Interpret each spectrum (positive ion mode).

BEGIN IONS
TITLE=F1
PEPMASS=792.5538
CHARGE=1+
211.9590 100
211.9718 48
184.0733 19
133.9443 6
436.5144 6
334.7547 6
62.8837 5
76.8755 5
220.1694 5 C14H22NO+
448.3421 5 C27H46NO4+
END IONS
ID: Tentative composition C45H79NO8P+. It comes off at 6.1 min.

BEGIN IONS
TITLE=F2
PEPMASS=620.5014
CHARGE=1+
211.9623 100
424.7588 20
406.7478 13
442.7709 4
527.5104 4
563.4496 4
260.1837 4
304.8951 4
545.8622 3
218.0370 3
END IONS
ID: Likely inorganic or metal-containing ion. (p = 0.65). It comes off at 6.4 min.

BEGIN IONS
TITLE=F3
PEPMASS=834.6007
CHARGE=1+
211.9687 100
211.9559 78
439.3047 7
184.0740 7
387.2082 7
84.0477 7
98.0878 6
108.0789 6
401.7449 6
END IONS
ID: Tentative composition C48H85NO8P+. Much of the strong signal is not assigned to this ion. It comes off at 6.5 min.

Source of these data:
Organism: Saccharomyces cerevisiae
Instrument: Q Exactive
This injection: material: yeast lipid extract spiked with target lipid standards; method: LC-MS PRM, Q Exactive HF, C18 reverse phase
Title: MetaboLights MTBLS1376 - GNPS LipidCreator workbench to probe the lipidomic landscape - Targeted lipidomics analysis of S. cerevisiae to determine true and false identification
